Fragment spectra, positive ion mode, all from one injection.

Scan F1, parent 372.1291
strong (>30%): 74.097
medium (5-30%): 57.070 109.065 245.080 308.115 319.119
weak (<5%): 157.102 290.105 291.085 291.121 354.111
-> By mass alone: 109.065 C7H9O+, 74.097 C4H12N+, 57.070 C4H9+. Observed at 118 s.

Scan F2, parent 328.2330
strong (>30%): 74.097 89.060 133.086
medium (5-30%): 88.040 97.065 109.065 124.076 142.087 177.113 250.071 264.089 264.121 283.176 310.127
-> Best ion formula, uncertain: C14H34NO7+. A better scan would help confirm this. Observed at 125 s.
Peak assignments: m/z 89.060 C4H9O2+; m/z 97.065 C6H9O+; m/z 109.065 C7H9O+; m/z 133.086 C6H13O3+; m/z 177.113 C8H17O4+; m/z 283.176 C12H27O7+ loss of C2H7N

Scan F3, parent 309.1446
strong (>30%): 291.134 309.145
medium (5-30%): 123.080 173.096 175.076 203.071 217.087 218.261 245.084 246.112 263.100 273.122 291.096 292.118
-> Ion C15H21N2O5+, likely [M+H]+ of C15H20N2O5; structure open. Observed at 114 s.

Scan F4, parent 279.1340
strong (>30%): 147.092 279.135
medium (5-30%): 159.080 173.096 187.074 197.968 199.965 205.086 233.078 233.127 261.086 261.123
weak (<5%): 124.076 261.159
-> Ion C14H19N2O4+, likely [M+H]+ of C14H18N2O4; structure open. Observed at 127 s.
Peak assignments: m/z 124.076 C7H10NO+; m/z 147.092 C9H11N2+; m/z 159.080 C11H11O+; m/z 173.096 C12H13O+; m/z 205.086 C12H13O3+ loss of C2H6N2O; m/z 279.135 C14H19N2O4+ (precursor)
Candidates for C14H18N2O4 [M+H]+, with the chance of each: alpha-ribazole, Cc1cc2ncn(C3OC(CO)C(O)C3O)c2cc1C (12%); other (88%)

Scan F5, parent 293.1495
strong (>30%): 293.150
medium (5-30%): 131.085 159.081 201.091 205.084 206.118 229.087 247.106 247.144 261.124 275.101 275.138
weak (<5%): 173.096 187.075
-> Best ion formula, uncertain: C15H21N2O4+. Observed at 127 s.
Peak assignments: m/z 131.085 C10H11+; m/z 159.081 C11H11O+; m/z 173.096 C12H13O+; m/z 201.091 C13H13O2+ loss of C2H8N2O2; m/z 206.118 C12H16NO2+ loss of C3H5NO2; m/z 229.087 C14H13O3+ loss of CH8N2O; m/z 261.124 C14H17N2O3+ loss of CH4O; m/z 293.150 C15H21N2O4+ (precursor)

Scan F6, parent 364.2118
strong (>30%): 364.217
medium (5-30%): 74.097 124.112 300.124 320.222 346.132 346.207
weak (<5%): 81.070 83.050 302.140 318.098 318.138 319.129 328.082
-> Precursor loses CO2 to 320.222. By mass alone: 124.112 C8H14N+, 83.050 C5H7O+, 81.070 C6H9+, 74.097 C4H12N+. Observed at 123 s.

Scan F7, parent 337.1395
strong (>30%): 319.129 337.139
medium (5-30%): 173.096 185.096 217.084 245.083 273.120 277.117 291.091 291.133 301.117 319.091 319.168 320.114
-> Best ion formula, uncertain: C16H21N2O6+. Observed at 110 s.

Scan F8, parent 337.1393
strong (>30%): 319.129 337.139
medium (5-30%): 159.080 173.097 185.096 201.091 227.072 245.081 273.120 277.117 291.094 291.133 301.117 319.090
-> Best ion formula, uncertain: C16H21N2O6+. Observed at 116 s.
Peak assignments: m/z 159.080 C11H11O+; m/z 173.097 C12H13O+; m/z 185.096 C13H13O+; m/z 201.091 C13H13O2+; m/z 227.072 C14H11O3+; m/z 245.081 C14H13O4+ loss of C2H8N2O2; m/z 337.139 C16H21N2O6+ (precursor)

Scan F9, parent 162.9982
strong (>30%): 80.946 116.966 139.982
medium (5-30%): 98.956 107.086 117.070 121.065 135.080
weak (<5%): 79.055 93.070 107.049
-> Reads as inorganic or metal-containing ion. Observed at 125 s.

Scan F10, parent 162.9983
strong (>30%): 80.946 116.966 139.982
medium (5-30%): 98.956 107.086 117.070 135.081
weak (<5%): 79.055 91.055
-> Reads as inorganic or metal-containing ion. A better scan would help confirm this. Observed at 110 s.

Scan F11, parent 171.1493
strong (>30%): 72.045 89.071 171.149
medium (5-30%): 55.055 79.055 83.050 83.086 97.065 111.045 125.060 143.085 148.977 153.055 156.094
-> Tentatively 3-Cyclohexyl-1,1-dimethylurea, CN(C)C(=O)NC1CCCCC1 (C9H18N2O, [M+H]+). Observed at 122 s.
Peak assignments: m/z 55.055 C4H7+; m/z 72.045 C3H6NO+ loss of C6H13N; m/z 79.055 C6H7+ loss of C3H12N2O; m/z 83.050 C5H7O+ loss of C4H12N2; m/z 83.086 C6H11+ loss of C3H8N2O; m/z 89.071 C3H9N2O+ loss of C6H10; m/z 97.065 C6H9O+ loss of C3H10N2; m/z 171.149 C9H19N2O+ (precursor)
Candidates for C9H18N2O [M+H]+, with the chance of each: 3-Cyclohexyl-1,1-dimethylurea, CN(C)C(=O)NC1CCCCC1 (61%); other (39%)

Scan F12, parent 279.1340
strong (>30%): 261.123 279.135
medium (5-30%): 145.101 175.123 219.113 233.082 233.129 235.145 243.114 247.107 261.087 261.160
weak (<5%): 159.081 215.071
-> Best ion formula, uncertain: C14H19N2O4+. Observed at 115 s.
Peak assignments: m/z 145.101 C11H13+; m/z 159.081 C11H11O+; m/z 175.123 C11H15N2+; m/z 215.071 C13H11O3+ loss of CH8N2O; m/z 219.113 C12H15N2O2+ loss of C2H4O2; m/z 233.082 C13H13O4+ loss of CH6N2; m/z 233.129 C13H17N2O2+ loss of CH2O2; m/z 235.145 C13H19N2O2+ loss of CO2; m/z 243.114 C14H15N2O2+ loss of 2 H2O; m/z 261.123 C14H17N2O3+ loss of H2O; m/z 279.135 C14H19N2O4+ (precursor)

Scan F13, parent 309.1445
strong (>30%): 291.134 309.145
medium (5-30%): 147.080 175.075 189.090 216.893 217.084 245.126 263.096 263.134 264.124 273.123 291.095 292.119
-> Ion C15H21N2O5+, likely [M+H]+ of C15H20N2O5; structure open. Observed at 127 s.
Peak assignments: m/z 147.080 C10H11O+; m/z 264.124 C14H18NO4+ loss of CH3NO; m/z 292.119 C15H18NO5+ loss of NH3; m/z 309.145 C15H21N2O5+ (precursor)

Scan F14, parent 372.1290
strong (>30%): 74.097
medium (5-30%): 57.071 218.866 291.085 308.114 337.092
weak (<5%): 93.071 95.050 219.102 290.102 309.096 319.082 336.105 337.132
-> Best ion formula, uncertain: C16H22NO9+. This spectrum alone may not be enough to confirm it. Observed at 128 s.
Peak assignments: m/z 57.071 C4H9+; m/z 93.071 C7H9+; m/z 95.050 C6H7O+; m/z 219.102 C13H15O3+; m/z 308.114 C15H18NO6+ loss of CH2O2 + H2O; m/z 319.082 C16H15O7+ loss of 2 H2O + NH3

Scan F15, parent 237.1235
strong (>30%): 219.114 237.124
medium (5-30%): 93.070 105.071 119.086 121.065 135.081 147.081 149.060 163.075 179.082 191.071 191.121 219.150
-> Ion C12H17N2O3+, likely [M+H]+ of C12H16N2O3; structure open. Observed at 110 s.
Peak assignments: m/z 93.070 C7H9+; m/z 105.071 C8H9+; m/z 119.086 C9H11+; m/z 121.065 C8H9O+; m/z 135.081 C9H11O+; m/z 147.081 C10H11O+ loss of C2H6N2O2; m/z 149.060 C9H9O2+ loss of C3H8N2O; m/z 179.082 C9H11N2O2+ loss of C3H6O; m/z 191.071 C11H11O3+ loss of CH6N2; m/z 219.114 C12H15N2O2+ loss of H2O; m/z 237.124 C12H17N2O3+ (precursor)
Candidates for C12H16N2O3 [M+H]+, with the chance of each: Cyclobarbital, CCC1(C2=CCCCC2)C(=O)NC(=O)NC1=O (50%); Hexobarbital, CN1C(=O)NC(=O)C(C)(C2=CCCCC2)C1=O (27%); CC1=CCC(C2(C)CC(C(N)=O)=NO2)CC1=O (5%); other (18%)

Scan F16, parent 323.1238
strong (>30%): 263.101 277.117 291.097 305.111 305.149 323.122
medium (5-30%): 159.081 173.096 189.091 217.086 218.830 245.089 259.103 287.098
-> No annotation. Observed at 123 s.

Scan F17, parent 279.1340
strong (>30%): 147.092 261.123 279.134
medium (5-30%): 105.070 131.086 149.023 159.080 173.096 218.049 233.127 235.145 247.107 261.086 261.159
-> Ion C14H19N2O4+, likely [M+H]+ of C14H18N2O4; structure open. Observed at 121 s.
Peak assignments: m/z 105.070 C8H9+; m/z 131.086 C10H11+; m/z 147.092 C9H11N2+; m/z 149.023 C8H5O3+; m/z 159.080 C11H11O+; m/z 173.096 C12H13O+; m/z 235.145 C13H19N2O2+ loss of CO2; m/z 279.134 C14H19N2O4+ (precursor)
Candidates for C14H18N2O4 [M+H]+, with the chance of each: alpha-ribazole, Cc1cc2ncn(C3OC(CO)C(O)C3O)c2cc1C (46%); other (54%)

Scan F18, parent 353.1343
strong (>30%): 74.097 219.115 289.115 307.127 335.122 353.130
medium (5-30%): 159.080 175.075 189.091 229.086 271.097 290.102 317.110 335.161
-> Best ion formula, uncertain: C16H21N2O7+. A better scan would help confirm this. Observed at 118 s.

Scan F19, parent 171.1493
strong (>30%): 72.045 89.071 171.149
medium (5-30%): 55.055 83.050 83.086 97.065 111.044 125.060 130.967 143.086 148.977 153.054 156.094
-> Tentatively 3-Cyclohexyl-1,1-dimethylurea, CN(C)C(=O)NC1CCCCC1 (C9H18N2O, [M+H]+). Observed at 110 s.
Peak assignments: m/z 55.055 C4H7+; m/z 72.045 C3H6NO+ loss of C6H13N; m/z 83.050 C5H7O+ loss of C4H12N2; m/z 83.086 C6H11+ loss of C3H8N2O; m/z 89.071 C3H9N2O+ loss of C6H10; m/z 97.065 C6H9O+ loss of C3H10N2; m/z 171.149 C9H19N2O+ (precursor)
Candidates for C9H18N2O [M+H]+, with the chance of each: 3-Cyclohexyl-1,1-dimethylurea, CN(C)C(=O)NC1CCCCC1 (53%); other (47%)

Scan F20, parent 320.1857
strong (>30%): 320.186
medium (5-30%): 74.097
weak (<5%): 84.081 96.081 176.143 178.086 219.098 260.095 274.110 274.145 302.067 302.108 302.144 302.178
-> Ion C18H26NO4+, likely [M+H]+ of C18H25NO4; structure open. Observed at 119 s.
Peak assignments: m/z 74.097 C4H12N+; m/z 84.081 C5H10N+; m/z 96.081 C6H10N+; m/z 176.143 C12H18N+; m/z 178.086 C10H12NO2+; m/z 274.145 C16H20NO3+ loss of C2H6O; m/z 320.186 C18H26NO4+ (precursor)

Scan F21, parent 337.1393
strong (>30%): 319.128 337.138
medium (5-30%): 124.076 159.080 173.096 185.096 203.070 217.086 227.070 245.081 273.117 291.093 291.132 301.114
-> By mass alone: 124.076 C7H10NO+. Observed at 122 s.

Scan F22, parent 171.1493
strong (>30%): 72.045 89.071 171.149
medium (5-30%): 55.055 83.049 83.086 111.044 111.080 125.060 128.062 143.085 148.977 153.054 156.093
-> Tentatively 3-Cyclohexyl-1,1-dimethylurea, CN(C)C(=O)NC1CCCCC1 (C9H18N2O, [M+H]+). Observed at 116 s.
Peak assignments: m/z 55.055 C4H7+; m/z 72.045 C3H6NO+ loss of C6H13N; m/z 83.049 C5H7O+ loss of C4H12N2; m/z 83.086 C6H11+ loss of C3H8N2O; m/z 89.071 C3H9N2O+ loss of C6H10; m/z 111.080 C7H11O+ loss of C2H8N2; m/z 171.149 C9H19N2O+ (precursor)
Candidates for C9H18N2O [M+H]+, with the chance of each: 3-Cyclohexyl-1,1-dimethylurea, CN(C)C(=O)NC1CCCCC1 (63%); other (37%)

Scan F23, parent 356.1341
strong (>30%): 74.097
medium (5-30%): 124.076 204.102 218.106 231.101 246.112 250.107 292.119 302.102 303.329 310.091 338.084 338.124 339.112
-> Ion C16H22NO8+, likely [M+H]+ of C16H21NO8; structure open. Observed at 114 s.
Peak assignments: m/z 74.097 C4H12N+; m/z 124.076 C7H10NO+; m/z 250.107 C13H16NO4+; m/z 292.119 C15H18NO5+ loss of CH2O2 + H2O; m/z 338.124 C16H20NO7+ loss of H2O

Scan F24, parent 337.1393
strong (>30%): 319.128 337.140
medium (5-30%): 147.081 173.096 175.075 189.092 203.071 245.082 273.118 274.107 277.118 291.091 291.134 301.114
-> Best ion formula, uncertain: C16H21N2O6+. Observed at 127 s.
Peak assignments: m/z 147.081 C10H11O+; m/z 173.096 C12H13O+; m/z 175.075 C11H11O2+; m/z 189.092 C12H13O2+; m/z 203.071 C12H11O3+; m/z 245.082 C14H13O4+ loss of C2H8N2O2; m/z 337.140 C16H21N2O6+ (precursor)

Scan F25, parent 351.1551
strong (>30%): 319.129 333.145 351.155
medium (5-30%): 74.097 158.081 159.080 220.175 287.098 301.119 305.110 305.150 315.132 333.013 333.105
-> Ion C17H23N2O6+, likely [M+H]+ of C17H22N2O6; structure open. A better scan would help confirm this. Observed at 112 s.
Peak assignments: m/z 74.097 C4H12N+; m/z 158.081 C7H12NO3+; m/z 159.080 C11H11O+; m/z 301.119 C16H17N2O4+ loss of CH6O2; m/z 305.150 C16H21N2O4+ loss of CH2O2; m/z 333.145 C17H21N2O5+ loss of H2O; m/z 351.155 C17H23N2O6+ (precursor)

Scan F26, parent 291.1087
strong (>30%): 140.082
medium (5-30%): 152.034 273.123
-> Best ion formula, uncertain: C13H15N4O4+. Observed at 115 s.
Peak assignments: m/z 140.082 C6H10N3O+; m/z 152.034 C7H6NO3+

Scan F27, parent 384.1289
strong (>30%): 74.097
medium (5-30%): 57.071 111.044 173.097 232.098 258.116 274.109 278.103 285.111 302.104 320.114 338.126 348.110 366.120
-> Precursor loses H2O to 366.120, CH2O2 + H2O to 320.114. By mass alone: 111.044 C6H7O2+, 74.097 C4H12N+. Observed at 126 s.

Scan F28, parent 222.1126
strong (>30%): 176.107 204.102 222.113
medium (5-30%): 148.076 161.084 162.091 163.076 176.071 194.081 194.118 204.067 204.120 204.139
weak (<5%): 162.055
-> Ion C12H16NO3+, likely [M+H]+ of C12H15NO3; structure open. Observed at 111 s.
Peak assignments: m/z 148.076 C9H10NO+ loss of C3H6O2; m/z 161.084 C10H11NO+•; m/z 162.055 C9H8NO2+ loss of C3H8O; m/z 162.091 C10H12NO+ loss of C2H4O2; m/z 163.076 C10H11O2+ loss of C2H5NO; m/z 176.071 C10H10NO2+ loss of C2H6O; m/z 176.107 C11H14NO+ loss of CH2O2; m/z 194.081 C10H12NO3+ loss of C2H4; m/z 194.118 C11H16NO2+ loss of CO; m/z 204.102 C12H14NO2+ loss of H2O; m/z 222.113 C12H16NO3+ (precursor)

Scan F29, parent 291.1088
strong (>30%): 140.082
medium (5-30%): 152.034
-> Best ion formula, uncertain: C13H15N4O4+. Observed at 120 s.
Peak assignments: m/z 140.082 C6H10N3O+; m/z 152.034 C7H6NO3+

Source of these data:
Source given for the study: environmental samples
Instrument: Q Exactive HF
Preparation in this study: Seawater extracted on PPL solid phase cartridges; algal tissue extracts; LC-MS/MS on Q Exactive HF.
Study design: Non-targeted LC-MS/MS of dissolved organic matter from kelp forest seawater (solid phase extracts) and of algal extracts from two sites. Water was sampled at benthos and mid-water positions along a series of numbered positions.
Water position: Benthos
Setting: kelp forest site 2
Material: seawater dissolved organic matter
Extract: PPL solid phase extraction
Dataset: Non-targeted Metabolomics from Kelp Forest Dissolved Organic Matter
Accession: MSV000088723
